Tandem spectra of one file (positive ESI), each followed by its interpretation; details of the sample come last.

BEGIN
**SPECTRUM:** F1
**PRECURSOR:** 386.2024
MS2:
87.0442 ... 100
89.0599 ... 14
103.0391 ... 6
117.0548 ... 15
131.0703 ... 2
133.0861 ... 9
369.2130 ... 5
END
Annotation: Reads as magnesium adduct ion (MgC17H32NO7+). Confidence 0.61. Observed at 4.1 min.

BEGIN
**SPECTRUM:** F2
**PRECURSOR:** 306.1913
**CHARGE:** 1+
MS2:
95.0855 ... 16 <C7H11+>
97.0649 ... 100 <C6H9O+>
99.0442 ... 17 <C5H7O2+>
101.0598 ... 21 <C5H9O2+>
109.0647 ... 14 <C7H9O+ (loss of C7H19NO5)>
111.0444 ... 14 <C6H7O2+ (loss of C8H21NO4)>
111.0805 ... 24 <C7H11O+ (loss of C7H17NO5)>
113.0596 ... 19 <C6H9O2+ (loss of C8H19NO4)>
115.0754 ... 33 <C6H11O2+ (loss of C8H17NO4)>
123.0805 ... 23 <C8H11O+ (loss of C6H17NO5)>
125.0596 ... 13 <C7H9O2+ (loss of C7H19NO4)>
137.0963 ... 15 <C9H13O+ (loss of C5H15NO5)>
139.0757 ... 12 <C8H11O2+ (loss of C6H17NO4)>
143.0338 ... 13 <C6H7O4+ (loss of C8H21NO2)>
165.0908 ... 19 <C10H13O2+ (loss of C4H15NO4)>
169.0859 ... 18
179.1071 ... 52 <C11H15O2+ (loss of C3H13NO4)>
306.1927 ... 25 <C14H28NO6+ precursor>
END
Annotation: Ion formula probably C14H28NO6+. Confidence 0.67. Observed at 4.0 min.

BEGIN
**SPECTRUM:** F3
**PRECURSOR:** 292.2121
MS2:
95.0856 ... 27 <C7H11+ (loss of C7H19NO5)>
97.0649 ... 95 <C6H9O+ (loss of C8H21NO4)>
99.0440 ... 17 <C5H7O2+ (loss of C9H23NO3)>
101.0599 ... 50 <C5H9O2+ (loss of C9H21NO3)>
111.0807 ... 37 <C7H11O+ (loss of C7H19NO4)>
113.0597 ... 17 <C6H9O2+ (loss of C8H21NO3)>
115.0756 ... 38 <C6H11O2+ (loss of C8H19NO3)>
121.1014 ... 20 <C9H13+ (loss of C5H17NO5)>
123.0806 ... 96 <C8H11O+ (loss of C6H19NO4)>
131.0705 ... 100 <C6H11O3+ (loss of C8H19NO2)>
169.0862 ... 41
186.1129 ... 25
211.1694 ... 15 <C13H23O2+ (loss of CH7NO3)>
228.1963 ... 23 <C13H26NO2+ (loss of CH2O2 + H2O)>
229.1433 ... 20 <C12H21O4+ (loss of C2H9NO)>
232.1539 ... 33 <C11H22NO4+ (loss of C3H8O)>
260.1647 ... 47
260.2224 ... 47
END
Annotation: Ion formula probably C14H30NO5+. Confidence 0.65. Observed at 4.0 min.

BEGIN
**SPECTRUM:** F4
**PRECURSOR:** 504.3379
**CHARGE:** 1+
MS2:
87.0442 ... 9 <C4H7O2+>
89.0598 ... 100 <C4H9O2+>
99.0440 ... 7 <C5H7O2+>
103.0392 ... 4 <C4H7O3+>
131.0702 ... 4
133.0861 ... 80 <C6H13O3+>
175.0965 ... 2
177.1123 ... 22 <C8H17O4+>
221.1387 ... 4 <C10H21O5+>
283.1750 ... 3
415.2536 ... 2
459.2805 ... 25 <C20H43O11+ (loss of C2H7N)>
504.3394 ... 13 <C22H50NO11+ precursor>
END
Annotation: [M+NH4]+ of C22H46O11; a weak lead is OCCOCCOCCOCCOCCCCOCCOCCOCCOCCOCCO or something close to it. Class: Organooxygen compounds. Confidence 0.52. Observed at 3.9 min.
Possible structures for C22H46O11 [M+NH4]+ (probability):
- 0.30 CCOCCOCCOCCOCCOCCOCCOCCOCCOCCOCCO
- 0.03 OCCOCCOCCOCCOCCCCOCCOCCOCCOCCOCCO
- 0.67 not listed

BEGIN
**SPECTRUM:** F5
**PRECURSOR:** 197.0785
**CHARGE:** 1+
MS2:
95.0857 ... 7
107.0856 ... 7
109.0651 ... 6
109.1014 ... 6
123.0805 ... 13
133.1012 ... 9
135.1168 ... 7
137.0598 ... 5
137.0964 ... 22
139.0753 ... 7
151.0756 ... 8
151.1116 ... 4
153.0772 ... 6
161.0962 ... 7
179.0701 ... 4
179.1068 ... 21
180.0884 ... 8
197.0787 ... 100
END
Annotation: Likely formula C8H14O4 ([M+Na]+, ion C8H14NaO4+). Observed at 4.1 min.

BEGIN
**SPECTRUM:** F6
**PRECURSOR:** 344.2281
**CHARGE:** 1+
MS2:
86.0966 ... 8
87.0442 ... 100 <C4H7O2+>
88.0475 ... 3
89.0598 ... 26 <C4H9O2+>
131.0704 ... 5 <C6H11O3+>
133.0862 ... 19 <C6H13O3+>
157.0860 ... 2
175.0967 ... 27 <C8H15O4+ (loss of C6H19NO4)>
177.1122 ... 5 <C8H17O4+ (loss of C6H17NO4)>
185.1645 ... 4
263.1272 ... 2
263.1496 ... 8 <C12H23O6+ (loss of C2H11NO2)>
281.1370 ... 3
309.1336 ... 2
327.2020 ... 13 <C14H31O8+ (loss of NH3)>
END
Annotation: Likely heptaethylene glycol, OCCOCCOCCOCCOCCOCCOCCO (C14H30O8, [M+NH4]+). Class: Organooxygen compounds. Confidence 0.85. Observed at 3.9 min.
Possible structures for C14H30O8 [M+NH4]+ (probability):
- 0.85 heptaethylene glycol, OCCOCCOCCOCCOCCOCCOCCO
- 0.15 not listed

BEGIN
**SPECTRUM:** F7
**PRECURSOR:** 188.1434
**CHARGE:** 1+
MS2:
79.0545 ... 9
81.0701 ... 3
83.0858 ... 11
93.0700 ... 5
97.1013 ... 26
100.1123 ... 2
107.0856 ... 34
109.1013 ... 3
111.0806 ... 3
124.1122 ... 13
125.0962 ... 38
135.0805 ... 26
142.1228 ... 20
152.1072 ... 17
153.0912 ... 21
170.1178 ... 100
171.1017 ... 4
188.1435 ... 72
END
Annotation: Ion formula probably C13H18N+. A better scan would help confirm this. Some main peaks are unassigned, so the spectrum may be mixed. Observed at 4.0 min.

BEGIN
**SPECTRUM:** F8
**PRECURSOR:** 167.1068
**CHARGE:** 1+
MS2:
79.0545 ... 8 <C6H7+ (loss of C4H8O2)>
81.0702 ... 10 <C6H9+ (loss of C4H6O2)>
84.9599 ... 100
85.0650 ... 61 <C5H9O+ (loss of C5H6O)>
91.0544 ... 6 <C7H7+ (loss of C3H8O2)>
93.0700 ... 11 <C7H9+ (loss of C3H6O2)>
95.0856 ... 6 <C7H11+ (loss of C3H4O2)>
102.9704 ... 18
107.0857 ... 25 <C8H11+ (loss of C2H4O2)>
109.0650 ... 46 <C7H9O+ (loss of C3H6O)>
120.9810 ... 7
121.1013 ... 17 <C9H13+ (loss of CH2O2)>
123.0806 ... 11 <C8H11O+ (loss of C2H4O)>
125.0963 ... 14 <C8H13O+ (loss of C2H2O)>
131.0857 ... 10 <C10H11+ (loss of 2 H2O)>
139.1123 ... 9 <C9H15O+ (loss of CO)>
149.0963 ... 13 <C10H13O+ (loss of H2O)>
167.1069 ... 18 <C10H15O2+ precursor>
END
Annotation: Likely formula C10H14O2 ([M+H]+, ion C10H15O2+). Confidence 0.84. Observed at 4.2 min.

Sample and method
Source given for the study: Ocean Environmental Samples
MS platform: Q Exactive
This injection: method: Q Exactive LC-MS
Project: 220420 PlumesBlooms EnvMetabOrbi
Accession: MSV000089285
